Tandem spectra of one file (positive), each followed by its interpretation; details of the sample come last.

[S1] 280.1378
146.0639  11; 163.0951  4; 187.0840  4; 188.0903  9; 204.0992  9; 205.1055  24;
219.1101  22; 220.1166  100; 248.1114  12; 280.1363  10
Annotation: Losses from the precursor: CH4O to 248.1114, C2H4O2 to 220.1166, C2H5NO2 to 205.1055. Ranked ion formulas (unconfirmed): C15H22NO2S+, score 0.10. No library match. Retention time: 180 s.

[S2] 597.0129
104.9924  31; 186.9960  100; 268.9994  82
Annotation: Probably not a sample metabolite as such: salt cluster ion, C14H21O14Na8+. Confidence 0.94. Retention time: 167 s.

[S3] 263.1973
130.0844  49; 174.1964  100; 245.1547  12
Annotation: The ion is C12H27N2O4+. This scan alone may not settle the call. Retention time: 181 s.

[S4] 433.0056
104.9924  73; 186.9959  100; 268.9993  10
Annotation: Probably not a sample metabolite as such: salt cluster ion, C10H15O10Na6+. Confidence 0.87. Retention time: 162 s.

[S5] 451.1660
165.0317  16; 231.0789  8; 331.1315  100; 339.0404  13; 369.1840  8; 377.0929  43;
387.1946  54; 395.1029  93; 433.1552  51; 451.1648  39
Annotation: Losses from the precursor: H2O to 433.1552, C4H8 to 395.1029. Ranked ion formulas (unconfirmed): C19H33O8P2+, score 0.36. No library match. Retention time: 185 s.

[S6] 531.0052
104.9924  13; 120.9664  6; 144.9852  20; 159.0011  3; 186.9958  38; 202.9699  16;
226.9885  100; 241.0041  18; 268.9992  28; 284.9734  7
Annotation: Likely inorganic or metal-containing ion. This scan alone may not settle the call. Confidence 0.76. Retention time: 166 s.

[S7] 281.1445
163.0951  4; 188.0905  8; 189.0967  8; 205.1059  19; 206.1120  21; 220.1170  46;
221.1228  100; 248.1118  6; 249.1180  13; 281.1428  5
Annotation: Losses from the precursor: CH4O to 249.1180, C2H4O2 to 221.1228, C2H5NO2 to 206.1120. No formula scored well. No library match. Retention time: 178 s.

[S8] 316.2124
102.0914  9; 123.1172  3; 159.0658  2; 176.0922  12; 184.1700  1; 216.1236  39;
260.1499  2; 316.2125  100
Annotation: Tentatively COC(=O)CCC(=O)OCCN1C(C)(C)CC(O)CC1(C)C (C16H29NO5, [M+H]+). Confidence 0.64. Retention time: 189 s.
Possible structures for C16H29NO5 [M+H]+ (probability): 0.64 COC(=O)CCC(=O)OCCN1C(C)(C)CC(O)CC1(C)C; 0.06 C=C(CC(=O)OC)OOCCN1C(C)(C)CC(O)CC1(C)C; 0.03 COC(=O)CCC(=O)OCCN1C(C)(C)CCC(O)C1(C)C; 0.27 not listed
Peak formulas, by exact mass: m/z 102.0914 C5H12NO+; m/z 123.1172 C9H15+; m/z 159.0658 C7H11O4+; m/z 176.0922 C7H14NO4+; m/z 216.1236 C10H18NO4+; m/z 260.1499 C12H22NO5+ (loss of C4H8); m/z 316.2125 precursor

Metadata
Acquired on: LTQ Velos ETD
Method: lipidomics LC-MS/MS positive mode
Run type: pooled QC
Study: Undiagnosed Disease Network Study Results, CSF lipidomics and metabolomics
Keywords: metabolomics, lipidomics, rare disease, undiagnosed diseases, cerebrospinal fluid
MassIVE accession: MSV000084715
